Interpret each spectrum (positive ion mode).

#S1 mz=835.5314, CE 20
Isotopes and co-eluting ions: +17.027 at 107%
575.502,100 [C37H67O4+]
576.505,42
313.272,21 [C19H37O3+]
337.273,18 [C21H37O3+]
577.512,6
263.233,6
338.272,4
539.286,3
184.072,3
563.287,2
245.224,2
109.101,2
239.232,2
Tentatively the lipid PI 34:2 (C43H79O13P, [M+H]+). Elutes at 223 s.

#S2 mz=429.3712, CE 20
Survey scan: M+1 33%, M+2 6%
165.090,100 [C10H13O2+]
166.091,25
163.112,20 [C11H15O+]
205.120,15
177.088,9
191.111,8
175.112,7 [C12H15O+]
107.087,6 [C8H11+]
191.102,6
149.100,6
289.218,6
219.140,6
189.129,5
135.079,5 [C9H11O+]
159.112,4
137.096,4 [C9H13O+]
173.136,4
158.078,4
109.099,4
149.094,3
402.341,3
177.098,3
173.145,3
187.113,3
167.101,3
201.128,3
176.111,3
105.066,3
187.100,3
131.084,3
201.120,3
175.067,3
173.094,2
219.173,2
215.147,2
139.077,2
The ion is C29H49O2+. A better scan would help confirm this. Elutes at 225 s.

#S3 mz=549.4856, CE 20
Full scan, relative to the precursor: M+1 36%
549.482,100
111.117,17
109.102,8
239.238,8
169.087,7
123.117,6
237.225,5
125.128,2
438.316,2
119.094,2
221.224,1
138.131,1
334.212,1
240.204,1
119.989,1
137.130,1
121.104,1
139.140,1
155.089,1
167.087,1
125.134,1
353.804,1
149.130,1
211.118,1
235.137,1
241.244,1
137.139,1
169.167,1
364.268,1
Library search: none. No formula scored well. Small ions: 123.117 C9H15+, 111.117 C8H15+, 109.102 C8H13+. Elutes at 232 s.

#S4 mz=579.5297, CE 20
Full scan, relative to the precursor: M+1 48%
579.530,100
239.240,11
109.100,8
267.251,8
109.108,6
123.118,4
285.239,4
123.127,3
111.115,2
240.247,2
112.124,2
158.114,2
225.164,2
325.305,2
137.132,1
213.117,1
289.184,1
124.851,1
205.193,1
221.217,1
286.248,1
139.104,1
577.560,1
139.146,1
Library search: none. No formula scored well. Small ions: 137.132 C10H17+, 109.100 C8H13+. Elutes at 260 s.

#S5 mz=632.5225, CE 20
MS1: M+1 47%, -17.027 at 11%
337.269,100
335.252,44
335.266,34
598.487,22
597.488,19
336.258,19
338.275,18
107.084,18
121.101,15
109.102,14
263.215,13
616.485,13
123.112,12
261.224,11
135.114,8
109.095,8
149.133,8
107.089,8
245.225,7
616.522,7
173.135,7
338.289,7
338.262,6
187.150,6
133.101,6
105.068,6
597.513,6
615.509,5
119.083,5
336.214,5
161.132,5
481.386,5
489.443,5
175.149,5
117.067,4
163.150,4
The ion is C39H70NO5+. A better scan would help confirm this. Much of the strong signal is not assigned to this ion. Elutes at 274 s.

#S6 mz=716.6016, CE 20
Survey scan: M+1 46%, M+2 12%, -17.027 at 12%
381.299,100 [C23H41O4+]
382.300,34
117.054,31 [C5H9O3+]
159.066,13 [C7H11O4+]
265.252,10 [C18H33O+]
399.310,10 [C23H43O5+]
283.259,4
266.250,3
383.308,3
339.283,3
118.056,3
111.119,2
Best ion formula, uncertain: C41H82NO8+. Elutes at 299 s.

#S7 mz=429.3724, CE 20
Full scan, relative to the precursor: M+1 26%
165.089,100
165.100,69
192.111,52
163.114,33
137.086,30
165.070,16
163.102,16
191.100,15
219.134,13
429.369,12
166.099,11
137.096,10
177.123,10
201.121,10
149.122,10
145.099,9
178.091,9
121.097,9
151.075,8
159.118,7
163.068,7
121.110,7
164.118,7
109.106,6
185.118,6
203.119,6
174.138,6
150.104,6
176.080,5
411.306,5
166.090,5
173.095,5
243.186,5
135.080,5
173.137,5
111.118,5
The ion is C29H49O2+. A better scan would help confirm this. Much of the strong signal is not assigned to this ion. Elutes at 303 s.

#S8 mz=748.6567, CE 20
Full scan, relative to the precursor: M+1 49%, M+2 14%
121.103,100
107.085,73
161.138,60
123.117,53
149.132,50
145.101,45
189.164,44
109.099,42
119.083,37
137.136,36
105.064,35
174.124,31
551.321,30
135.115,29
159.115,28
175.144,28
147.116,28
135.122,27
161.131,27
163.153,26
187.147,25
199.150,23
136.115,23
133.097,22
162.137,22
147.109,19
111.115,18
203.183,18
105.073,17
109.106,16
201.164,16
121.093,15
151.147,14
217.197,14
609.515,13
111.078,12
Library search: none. No formula scored well. Small ions: 149.132 C11H17+, 145.101 C11H13+, 133.097 C5H13N2O2+, 123.117 C9H15+, 107.085 C8H11+. Elutes at 305 s.

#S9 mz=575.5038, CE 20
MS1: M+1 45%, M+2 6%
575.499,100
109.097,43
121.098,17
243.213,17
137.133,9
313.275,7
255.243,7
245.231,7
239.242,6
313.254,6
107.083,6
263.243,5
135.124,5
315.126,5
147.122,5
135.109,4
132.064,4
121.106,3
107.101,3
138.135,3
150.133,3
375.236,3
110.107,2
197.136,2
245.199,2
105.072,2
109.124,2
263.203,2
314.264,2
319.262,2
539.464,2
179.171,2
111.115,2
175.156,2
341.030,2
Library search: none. No formula scored well. Small ions: 137.133 C10H17+, 132.064 C5H10NO3+. Elutes at 305 s.

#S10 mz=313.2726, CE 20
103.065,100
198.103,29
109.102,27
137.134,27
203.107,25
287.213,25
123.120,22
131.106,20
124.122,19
The ion is C19H37O3+. May be an in-source fragment. Much of the strong signal is not assigned to this ion. Elutes at 306 s.

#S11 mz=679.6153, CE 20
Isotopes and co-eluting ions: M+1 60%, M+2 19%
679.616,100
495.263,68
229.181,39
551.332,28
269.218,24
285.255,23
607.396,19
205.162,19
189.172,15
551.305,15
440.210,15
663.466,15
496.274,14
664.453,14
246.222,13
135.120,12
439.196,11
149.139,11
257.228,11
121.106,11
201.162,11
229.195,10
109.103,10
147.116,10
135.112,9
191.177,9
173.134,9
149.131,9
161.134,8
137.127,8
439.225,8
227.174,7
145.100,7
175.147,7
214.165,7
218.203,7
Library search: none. No formula scored well. Small ions: 149.139 C5H17N4O+, 135.112 C5H15N2O2+. Elutes at 306 s.

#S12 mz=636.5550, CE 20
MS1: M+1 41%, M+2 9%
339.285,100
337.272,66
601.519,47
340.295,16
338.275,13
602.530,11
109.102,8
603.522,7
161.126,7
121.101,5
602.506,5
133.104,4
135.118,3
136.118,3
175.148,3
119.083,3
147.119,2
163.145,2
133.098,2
The ion is C39H74NO5+. A better scan would help confirm this. Elutes at 309 s.

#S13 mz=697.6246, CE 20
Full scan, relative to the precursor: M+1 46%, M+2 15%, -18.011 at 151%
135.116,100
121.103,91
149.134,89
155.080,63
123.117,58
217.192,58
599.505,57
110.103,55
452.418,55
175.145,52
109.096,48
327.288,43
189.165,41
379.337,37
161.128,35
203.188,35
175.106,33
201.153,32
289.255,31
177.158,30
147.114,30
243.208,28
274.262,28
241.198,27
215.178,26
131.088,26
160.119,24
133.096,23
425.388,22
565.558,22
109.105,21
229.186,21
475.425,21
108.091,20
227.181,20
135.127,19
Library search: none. No formula scored well. Small ions: 135.116 C10H15+, 123.117 C9H15+. Elutes at 309 s.

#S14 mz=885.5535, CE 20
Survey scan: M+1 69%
607.254,100 [C35H35N4O6+]
885.550,91 [C55H73N4O6+ (precursor)]
547.232,85 [C33H31N4O4+]
608.257,39
548.235,30
606.248,18 [C35H34N4O6+•]
579.259,9 [C34H35N4O5+]
609.266,7
549.243,6
858.568,5
857.552,4 [C54H73N4O5+ (loss of CO)]
575.215,4
580.266,3
857.590,2
C55H73N4O6+; most likely C55H72N4O6 as [M+H]+. No structure assigned. Likely class: Tetrapyrroles and derivatives. Elutes at 309 s.
Chance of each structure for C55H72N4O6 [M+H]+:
- 0.30 C=CC1=C(C)C2=NC1=CC1=NC(=C(CC)C1=CO)C=c1[nH]c3c(c1C)C(=O)C(C(=O)OC)C=3C1=NC(=C2)C(C)C1CCC(=O)OCC=C(C)CCCC(C)CCCC(C)CCCC(C)C
- 0.07 C=CC1=C(C)C2=NC1=CC1=NC(=CC3=NC4=C(C5=NC(=C2)C(C)C5CCC(=O)OCC=C(C)CCCC(C)CCCC(C)CCCC(C)C)C(O)(C(=O)OC)C(=O)C4=C3C)C(CC)=C1C
- 0.04 C=CC1=C2C=C3N=C(C=c4[nH]c5c(c4C)C(=O)C(C(=O)OC)C=5C4=NC(=CC(=N2)C1=CO)C(C)C4CCC(=O)OCC=C(C)CCCC(C)CCCC(C)CCCC(C)C)C(CC)=C3C
- 0.59 none of these

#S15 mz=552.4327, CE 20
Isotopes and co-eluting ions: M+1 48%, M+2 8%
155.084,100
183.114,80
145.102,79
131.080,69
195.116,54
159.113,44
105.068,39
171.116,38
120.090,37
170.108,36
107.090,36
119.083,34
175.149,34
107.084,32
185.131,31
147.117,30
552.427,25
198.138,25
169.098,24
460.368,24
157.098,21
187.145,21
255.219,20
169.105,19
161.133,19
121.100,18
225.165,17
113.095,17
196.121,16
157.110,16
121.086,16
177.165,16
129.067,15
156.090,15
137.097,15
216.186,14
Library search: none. No formula scored well. Small ions: 171.116 C13H15+, 161.133 C12H17+, 147.117 C11H15+, 145.102 C11H13+, 137.097 C9H13O+. Elutes at 319 s.

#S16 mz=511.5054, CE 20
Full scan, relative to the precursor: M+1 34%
103.075,100 [C5H11O2+]
111.115,11
125.137,7
117.088,4
195.219,4
353.166,4
117.094,3
106.065,3
123.118,3
Best ion formula, uncertain: C33H67O3+. A better scan would help confirm this. Elutes at 323 s.

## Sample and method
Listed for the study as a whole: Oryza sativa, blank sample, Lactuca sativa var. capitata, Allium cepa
Acquired on: Waters Xevo G2 Q-Tof
Sample metadata: organism: Ricinus communis; tissue: leaf, stem; growth med: soil (promix and vermiculite)
Dataset: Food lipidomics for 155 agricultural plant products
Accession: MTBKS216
